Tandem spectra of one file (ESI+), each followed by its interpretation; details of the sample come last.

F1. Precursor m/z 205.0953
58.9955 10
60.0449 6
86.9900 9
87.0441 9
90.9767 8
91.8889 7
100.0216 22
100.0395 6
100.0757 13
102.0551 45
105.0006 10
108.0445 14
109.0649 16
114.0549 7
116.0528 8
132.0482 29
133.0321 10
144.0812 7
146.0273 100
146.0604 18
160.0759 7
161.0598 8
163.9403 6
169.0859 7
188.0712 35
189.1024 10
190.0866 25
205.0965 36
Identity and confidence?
Small ions: 114.0549 C5H8NO2+, 109.0649 C7H9O+, 108.0445 C6H6NO+, 102.0551 C4H8NO2+, 100.0757 C5H10NO+, 100.0395 C4H6NO2+, 87.0441 C4H7O2+, 60.0449 C2H6NO+. No confident formula. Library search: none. Observed at 93 s.

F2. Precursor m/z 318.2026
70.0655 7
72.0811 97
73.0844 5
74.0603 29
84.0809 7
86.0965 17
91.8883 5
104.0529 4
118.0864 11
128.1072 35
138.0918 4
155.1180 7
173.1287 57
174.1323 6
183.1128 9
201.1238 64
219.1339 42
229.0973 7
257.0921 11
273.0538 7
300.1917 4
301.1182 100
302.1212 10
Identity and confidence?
C14H28N3O5+; most likely C14H27N3O5 as [M+H]+. No structure assigned. Observed at 76 s.
Annotated peaks: m/z 300.1917 C14H26N3O4+ (H2O lost); m/z 219.1339 C9H19N2O4+ (C5H9NO lost); m/z 201.1238 C9H17N2O3+ (C5H11NO2 lost); m/z 183.1128 C9H15N2O2+ (C5H13NO3 lost); m/z 173.1287 C8H17N2O2+ (C6H11NO3 lost); m/z 155.1180 C8H15N2O+ (C6H13NO4 lost); m/z 138.0918 C8H12NO+ (C6H16N2O4 lost); m/z 128.1072 C7H14NO+ (C7H14N2O4 lost); m/z 118.0864 C5H12NO2+; m/z 86.0965 C5H12N+; m/z 84.0809 C5H10N+; m/z 74.0603 C3H8NO+; m/z 72.0811 C4H10N+; m/z 70.0655 C4H8N+
Possible structures for C14H27N3O5 [M+H]+ (probability): Val-Thr-Val, CC(C)C(N)C(=O)NC(C(=O)NC(C(=O)O)C(C)C)C(C)O (0.49); not listed (0.51)

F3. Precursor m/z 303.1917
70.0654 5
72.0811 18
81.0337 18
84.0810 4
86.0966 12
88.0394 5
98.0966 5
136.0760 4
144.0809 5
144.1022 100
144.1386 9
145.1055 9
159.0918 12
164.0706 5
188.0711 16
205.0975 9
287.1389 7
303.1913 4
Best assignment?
Best ion formula, uncertain: C14H27N2O5+. A better scan would help confirm this. Observed at 141 s.
Annotated peaks: m/z 303.1913 C14H27N2O5+ precursor; m/z 205.0975 C11H13N2O2+ (C3H14O3 lost); m/z 164.0706 C9H10NO2+ (C5H17NO3 lost); m/z 159.0918 C10H11N2+ (C4H16O5 lost); m/z 144.1386 C8H18NO+ (C6H9NO4 lost); m/z 144.1022 C7H14NO2+ (C7H13NO3 lost); m/z 144.0809 C10H10N+ (C4H17NO5 lost); m/z 136.0760 C8H10NO+ (C6H17NO4 lost); m/z 98.0966 C6H12N+; m/z 88.0394 C3H6NO2+; m/z 86.0966 C5H12N+; m/z 84.0810 C5H10N+; m/z 81.0337 C5H5O+; m/z 72.0811 C4H10N+; m/z 70.0654 C4H8N+

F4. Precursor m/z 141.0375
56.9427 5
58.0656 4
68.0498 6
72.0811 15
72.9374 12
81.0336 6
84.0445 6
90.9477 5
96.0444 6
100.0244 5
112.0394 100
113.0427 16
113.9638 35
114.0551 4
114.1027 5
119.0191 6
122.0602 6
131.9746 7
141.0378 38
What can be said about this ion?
Small ions: 81.0336 C5H5O+, 68.0498 C4H6N+. No confident formula. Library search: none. Observed at 20 s.

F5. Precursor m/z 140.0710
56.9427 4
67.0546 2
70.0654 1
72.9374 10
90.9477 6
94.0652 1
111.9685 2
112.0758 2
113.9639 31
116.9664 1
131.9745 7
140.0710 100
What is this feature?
Likely inorganic or metal-containing ion. Observed at 133 s.

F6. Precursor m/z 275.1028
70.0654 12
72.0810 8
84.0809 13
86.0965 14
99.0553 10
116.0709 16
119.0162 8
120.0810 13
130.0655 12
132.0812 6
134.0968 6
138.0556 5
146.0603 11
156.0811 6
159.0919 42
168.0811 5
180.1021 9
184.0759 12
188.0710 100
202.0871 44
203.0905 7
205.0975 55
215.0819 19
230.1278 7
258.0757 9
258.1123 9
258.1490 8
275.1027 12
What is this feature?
C14H15N2O4+; most likely C14H14N2O4 as [M+H]+. No structure assigned. A better scan would help confirm this. Observed at 117 s.
Annotated peaks: m/z 275.1027 C14H15N2O4+ precursor; m/z 258.0757 C14H12NO4+ (NH3 lost); m/z 215.0819 C12H11N2O2+ (C2H4O2 lost); m/z 205.0975 C11H13N2O2+ (C3H2O2 lost); m/z 202.0871 C12H12NO2+ (C2H3NO2 lost); m/z 188.0710 C11H10NO2+ (C3H5NO2 lost); m/z 184.0759 C12H10NO+ (C2H5NO3 lost); m/z 168.0811 C12H10N+ (C2H5NO4 lost); m/z 159.0919 C10H11N2+ (C4H4O4 lost); m/z 156.0811 C11H10N+ (C3H5NO4 lost); m/z 146.0603 C9H8NO+ (C5H7NO3 lost); m/z 138.0556 C7H8NO2+ (C7H7NO2 lost); m/z 134.0968 C9H12N+ (C5H3NO4 lost); m/z 132.0812 C9H10N+ (C5H5NO4 lost); m/z 130.0655 C9H8N+ (C5H7NO4 lost); m/z 120.0810 C8H10N+ (C6H5NO4 lost); m/z 116.0709 C5H10NO2+ (C9H5NO2 lost); m/z 99.0553 C4H7N2O+ (C10H8O3 lost); m/z 84.0809 C5H10N+ (C9H5NO4 lost); m/z 72.0810 C4H10N+; m/z 70.0654 C4H8N+
Possible structures for C14H14N2O4 [M+H]+ (probability): CC1(C(=O)O)NC(C(=O)O)Cc2c1[nH]c1ccccc21 (0.25); O=C(O)CC1NC(C(=O)O)Cc2c1[nH]c1ccccc21 (in silico) (0.08); not listed (0.67)

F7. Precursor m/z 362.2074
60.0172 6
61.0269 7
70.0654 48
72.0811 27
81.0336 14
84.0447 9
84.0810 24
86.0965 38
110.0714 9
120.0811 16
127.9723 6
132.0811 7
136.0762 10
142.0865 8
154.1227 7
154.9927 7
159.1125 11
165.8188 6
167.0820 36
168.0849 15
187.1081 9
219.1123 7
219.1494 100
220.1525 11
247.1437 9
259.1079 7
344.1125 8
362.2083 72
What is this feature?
Best ion formula, uncertain: C19H28N3O4+. This ion alone may not settle the call. Observed at 119 s.
Annotated peaks: m/z 362.2083 C19H28N3O4+ precursor; m/z 259.1079 C14H15N2O3+ (C5H13NO lost); m/z 247.1437 C14H19N2O2+ (C5H9NO2 lost); m/z 219.1494 C13H19N2O+ (C6H9NO3 lost); m/z 219.1123 C12H15N2O2+ (C7H13NO2 lost); m/z 187.1081 C8H15N2O3+ (C11H13NO lost); m/z 167.0820 C8H11N2O2+ (C11H17NO2 lost); m/z 159.1125 C7H15N2O2+; m/z 154.1227 C9H16NO+; m/z 142.0865 C7H12NO2+; m/z 136.0762 C8H10NO+; m/z 132.0811 C9H10N+; m/z 120.0811 C8H10N+; m/z 110.0714 C5H8N3+; m/z 86.0965 C5H12N+; m/z 84.0810 C5H10N+; m/z 84.0447 C4H6NO+; m/z 81.0336 C5H5O+; m/z 72.0811 C4H10N+; m/z 70.0654 C4H8N+

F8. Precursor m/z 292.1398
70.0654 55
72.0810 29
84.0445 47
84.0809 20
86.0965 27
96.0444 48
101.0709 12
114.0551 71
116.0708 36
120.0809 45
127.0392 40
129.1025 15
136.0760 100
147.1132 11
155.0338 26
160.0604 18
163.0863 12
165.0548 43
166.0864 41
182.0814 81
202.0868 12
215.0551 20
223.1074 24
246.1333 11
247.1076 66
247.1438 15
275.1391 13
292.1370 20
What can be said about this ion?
Formula candidates: C12H22NO7+ (score 0.64, explains 87%); C13H18N5O3+ (score 0.26, explains 89%). Top candidate: [M+H]+ of C12H21NO7. Under C12H22NO7+: assigned ions: 246.1333 C11H20NO5+, 215.0551 C9H11O6+, 202.0868 C12H12NO2+, 182.0814 C9H12NO3+, 166.0864 C9H12NO2+, 165.0548 C9H9O3+, 160.0604 C6H10NO4+, 155.0338 C7H7O4+, 136.0760 C8H10NO+, 127.0392 C6H7O3+, 120.0809 C8H10N+, 116.0708 C5H10NO2+, 114.0551 C5H8NO2+, 96.0444 C5H6NO+, 86.0965 C5H12N+, 84.0809 C5H10N+, 84.0445 C4H6NO+, 72.0810 C4H10N+, 70.0654 C4H8N+. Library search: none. Observed at 84 s.

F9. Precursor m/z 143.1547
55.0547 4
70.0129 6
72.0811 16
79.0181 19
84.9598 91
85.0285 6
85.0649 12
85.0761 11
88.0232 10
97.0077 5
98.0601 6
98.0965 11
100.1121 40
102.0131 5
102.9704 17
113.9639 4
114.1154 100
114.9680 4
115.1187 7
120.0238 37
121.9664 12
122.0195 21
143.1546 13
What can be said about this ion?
C8H19N2+; most likely C8H18N2 as [M+H]+. No structure assigned. Much of the strong signal is not assigned to this ion. Observed at 135 s.

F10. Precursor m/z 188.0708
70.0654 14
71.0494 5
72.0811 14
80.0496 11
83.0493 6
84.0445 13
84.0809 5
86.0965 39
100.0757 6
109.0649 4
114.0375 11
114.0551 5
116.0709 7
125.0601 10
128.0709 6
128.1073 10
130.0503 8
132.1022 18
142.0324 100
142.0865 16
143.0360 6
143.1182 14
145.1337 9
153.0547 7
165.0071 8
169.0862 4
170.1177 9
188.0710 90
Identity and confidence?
Best ion formula, uncertain: C11H10NO2+. Much of the strong signal is not assigned to this ion. Observed at 44 s.

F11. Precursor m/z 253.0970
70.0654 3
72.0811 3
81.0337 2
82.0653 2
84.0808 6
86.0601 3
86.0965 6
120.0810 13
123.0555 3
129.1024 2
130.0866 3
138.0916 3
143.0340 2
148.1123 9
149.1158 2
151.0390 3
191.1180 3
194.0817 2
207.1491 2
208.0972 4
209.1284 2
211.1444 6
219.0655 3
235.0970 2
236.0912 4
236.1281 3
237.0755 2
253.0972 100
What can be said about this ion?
Composition C15H13N2O2+; not identified further. A better scan would help confirm this. Observed at 137 s.

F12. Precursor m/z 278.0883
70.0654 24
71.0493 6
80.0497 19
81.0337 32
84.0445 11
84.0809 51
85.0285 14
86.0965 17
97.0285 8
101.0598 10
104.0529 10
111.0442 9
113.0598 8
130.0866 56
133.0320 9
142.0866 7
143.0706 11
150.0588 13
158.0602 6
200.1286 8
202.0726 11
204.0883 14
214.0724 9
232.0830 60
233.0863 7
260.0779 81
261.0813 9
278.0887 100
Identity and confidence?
Losses from the precursor: H2O to 260.0779, CH2O2 to 232.0830, CH2O2 + H2O to 214.0724, C2H2O3 to 204.0883. Small ions: 143.0706 C7H11O3+, 142.0866 C7H12NO2+, 130.0866 C6H12NO2+, 113.0598 C6H9O2+, 111.0442 C6H7O2+, 101.0598 C5H9O2+, 97.0285 C5H5O2+, 86.0965 C5H12N+, 85.0285 C4H5O2+, 84.0809 C5H10N+, 84.0445 C4H6NO+, 81.0337 C5H5O+, 80.0497 C5H6N+, 71.0493 C4H7O+, 70.0654 C4H8N+. Formula candidates: C11H20NO3S2+ (score 0.23, explains 97%). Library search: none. Observed at 29 s.

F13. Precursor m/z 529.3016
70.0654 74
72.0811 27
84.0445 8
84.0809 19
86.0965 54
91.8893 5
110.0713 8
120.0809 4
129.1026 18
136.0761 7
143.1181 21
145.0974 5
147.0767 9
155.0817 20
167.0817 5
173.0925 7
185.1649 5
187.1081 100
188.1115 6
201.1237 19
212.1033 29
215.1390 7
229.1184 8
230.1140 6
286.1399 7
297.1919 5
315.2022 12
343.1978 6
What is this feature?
Best ion formula, uncertain: C28H41N4O6+. The call may need more than this one scan. Observed at 127 s.
Annotated peaks: m/z 343.1978 C15H27N4O5+ (C13H14O lost); m/z 315.2022 C14H27N4O4+; m/z 297.1919 C14H25N4O3+; m/z 286.1399 C12H20N3O5+; m/z 230.1140 C9H16N3O4+; m/z 229.1184 C10H17N2O4+; m/z 215.1390 C10H19N2O3+; m/z 212.1033 C9H14N3O3+; m/z 201.1237 C9H17N2O3+; m/z 187.1081 C8H15N2O3+; m/z 185.1649 C10H21N2O+; m/z 173.0925 C7H13N2O3+; m/z 167.0817 C8H11N2O2+; m/z 155.0817 C7H11N2O2+; m/z 147.0767 C5H11N2O3+; m/z 145.0974 C6H13N2O2+; m/z 143.1181 C7H15N2O+; m/z 136.0761 C8H10NO+; m/z 129.1026 C6H13N2O+; m/z 120.0809 C8H10N+; m/z 110.0713 C5H8N3+; m/z 86.0965 C5H12N+; m/z 84.0809 C5H10N+; m/z 84.0445 C4H6NO+; m/z 72.0811 C4H10N+; m/z 70.0654 C4H8N+
Possible structures for C14H20N2O3 [2M+H]+ (probability): Valylphenylalanine, CC(C)C(N)C(=O)NC(Cc1ccccc1)C(=O)O (0.30); not listed (0.70)

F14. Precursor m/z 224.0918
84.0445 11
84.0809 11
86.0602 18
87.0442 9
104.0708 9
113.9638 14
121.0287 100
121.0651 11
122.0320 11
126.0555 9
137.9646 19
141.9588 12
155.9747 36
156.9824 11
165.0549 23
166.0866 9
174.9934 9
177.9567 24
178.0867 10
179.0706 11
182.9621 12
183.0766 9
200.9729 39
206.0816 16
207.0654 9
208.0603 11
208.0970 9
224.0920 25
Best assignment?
C11H14NO4+; most likely C11H13NO4 as [M+H]+. No structure assigned. Observed at 110 s.
Annotated peaks: m/z 224.0920 C11H14NO4+ precursor; m/z 208.0603 C10H10NO4+ (CH4 lost); m/z 207.0654 C11H11O4+ (NH3 lost); m/z 206.0816 C11H12NO3+ (H2O lost); m/z 179.0706 C10H11O3+ (CH3NO lost); m/z 178.0867 C10H12NO2+ (CH2O2 lost); m/z 166.0866 C9H12NO2+ (C2H2O2 lost); m/z 165.0549 C9H9O3+ (C2H5NO lost); m/z 126.0555 C6H8NO2+ (C5H6O2 lost); m/z 121.0651 C8H9O+ (C3H5NO3 lost); m/z 121.0287 C7H5O2+ (C4H9NO2 lost); m/z 104.0708 C4H10NO2+ (C7H4O2 lost); m/z 87.0442 C4H7O2+ (C7H7NO2 lost); m/z 86.0602 C4H8NO+ (C7H6O3 lost); m/z 84.0809 C5H10N+ (C6H4O4 lost); m/z 84.0445 C4H6NO+ (C7H8O3 lost)

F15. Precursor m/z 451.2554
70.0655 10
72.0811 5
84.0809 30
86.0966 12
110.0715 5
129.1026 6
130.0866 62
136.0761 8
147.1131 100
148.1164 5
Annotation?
Best ion formula, uncertain: C22H35N4O6+. Observed at 126 s.
Annotated peaks: m/z 147.1131 C6H15N2O2+; m/z 136.0761 C8H10NO+; m/z 130.0866 C6H12NO2+; m/z 129.1026 C6H13N2O+; m/z 110.0715 C5H8N3+; m/z 86.0966 C5H12N+; m/z 84.0809 C5H10N+; m/z 72.0811 C4H10N+; m/z 70.0655 C4H8N+

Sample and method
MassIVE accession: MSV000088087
